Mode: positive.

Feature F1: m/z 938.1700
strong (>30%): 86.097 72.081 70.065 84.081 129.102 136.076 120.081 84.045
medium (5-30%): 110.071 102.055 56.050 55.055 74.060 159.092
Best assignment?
By mass alone: 159.092 C10H11N2+, 136.076 C8H10NO+, 120.081 C8H10N+, 110.071 C5H8N3+, 102.055 C4H8NO2+, 86.097 C5H12N+, 84.081 C5H10N+, 84.045 C4H6NO+, 74.060 C3H8NO+, 72.081 C4H10N+, 70.065 C4H8N+, 56.050 C3H6N+, 55.055 C4H7+. Commonly read as 136.076 (tyrosine immonium), 120.081 (phenylalanine immonium), 110.071 (histidine immonium), though other structures fit. No confident formula. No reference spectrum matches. Eluted at 260 s.

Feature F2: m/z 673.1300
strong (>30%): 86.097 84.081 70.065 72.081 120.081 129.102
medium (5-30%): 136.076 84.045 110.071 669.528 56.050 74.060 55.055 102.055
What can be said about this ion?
By mass alone: 136.076 C8H10NO+, 120.081 C8H10N+, 110.071 C5H8N3+, 102.055 C4H8NO2+, 86.097 C5H12N+, 84.081 C5H10N+, 84.045 C4H6NO+, 74.060 C3H8NO+, 72.081 C4H10N+, 70.065 C4H8N+, 56.050 C3H6N+, 55.055 C4H7+. Commonly read as 136.076 (tyrosine immonium), 120.081 (phenylalanine immonium), 110.071 (histidine immonium), though other structures fit. No confident formula. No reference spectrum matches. Eluted at 275 s.

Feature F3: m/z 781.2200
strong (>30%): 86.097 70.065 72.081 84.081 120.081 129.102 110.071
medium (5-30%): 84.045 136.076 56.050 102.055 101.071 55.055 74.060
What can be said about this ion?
By mass alone: 136.076 C8H10NO+, 120.081 C8H10N+, 110.071 C5H8N3+, 102.055 C4H8NO2+, 101.071 C4H9N2O+, 86.097 C5H12N+, 84.081 C5H10N+, 84.045 C4H6NO+, 74.060 C3H8NO+, 72.081 C4H10N+, 70.065 C4H8N+, 56.050 C3H6N+, 55.055 C4H7+. Commonly read as 136.076 (tyrosine immonium), 120.081 (phenylalanine immonium), 110.071 (histidine immonium), though other structures fit. No confident formula. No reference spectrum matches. Eluted at 277 s.

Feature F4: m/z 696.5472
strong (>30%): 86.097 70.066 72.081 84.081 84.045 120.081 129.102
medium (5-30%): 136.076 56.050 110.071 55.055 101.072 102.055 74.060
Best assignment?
By mass alone: 136.076 C8H10NO+, 120.081 C8H10N+, 110.071 C5H8N3+, 102.055 C4H8NO2+, 101.072 C4H9N2O+, 86.097 C5H12N+, 84.081 C5H10N+, 84.045 C4H6NO+, 74.060 C3H8NO+, 72.081 C4H10N+, 70.066 C4H8N+, 56.050 C3H6N+, 55.055 C4H7+. Commonly read as 136.076 (tyrosine immonium), 120.081 (phenylalanine immonium), 86.097 (leucine or isoleucine immonium), though other structures fit. Candidate ion formulas, none certain: C46H70N3O2+, score 0.26. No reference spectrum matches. Eluted at 307 s.

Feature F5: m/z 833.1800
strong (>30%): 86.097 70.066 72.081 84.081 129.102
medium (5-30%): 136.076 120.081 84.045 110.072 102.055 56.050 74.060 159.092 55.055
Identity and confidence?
By mass alone: 159.092 C10H11N2+, 136.076 C8H10NO+, 120.081 C8H10N+, 110.072 C5H8N3+, 102.055 C4H8NO2+, 86.097 C5H12N+, 84.081 C5H10N+, 84.045 C4H6NO+, 74.060 C3H8NO+, 72.081 C4H10N+, 70.066 C4H8N+, 56.050 C3H6N+, 55.055 C4H7+. Commonly read as 136.076 (tyrosine immonium), 120.081 (phenylalanine immonium), 86.097 (leucine or isoleucine immonium), though other structures fit. No confident formula. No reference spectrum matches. Eluted at 327 s.

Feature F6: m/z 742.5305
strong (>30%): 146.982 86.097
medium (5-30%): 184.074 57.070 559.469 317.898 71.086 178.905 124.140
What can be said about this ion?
Best ion formula, uncertain: C41H75NO8P+. What was isolated is the M+2 isotope of that ion. Eluted at 473 s.

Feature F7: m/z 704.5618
strong (>30%): 184.074 [C5H15NO4P+]
medium (5-30%): 97.102 [C7H13+] 57.070 [C4H9+] 563.538 [C37H71O3+] 69.070 [C5H9+] 71.086 [C5H11+] 86.097 [C5H12N+] 85.102 [C6H13+]
weak (<5%): 668.120 276.061 408.476 311.269 93.038 83.917
What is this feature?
Best ion formula, uncertain: C39H79NO7P+. Class: Glycerophospholipids. Eluted at 542 s.

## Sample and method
Organism: Mus musculus
Acquired on: Q Exactive
Preparation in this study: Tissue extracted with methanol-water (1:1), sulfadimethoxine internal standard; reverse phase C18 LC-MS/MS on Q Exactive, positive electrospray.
Sample metadata: method: reverse phase C18, positive ESI, Q Exactive; material: jejunum; extract: methanol-water (1:1)
Title: ABX 3D Mouse Plates 1-16
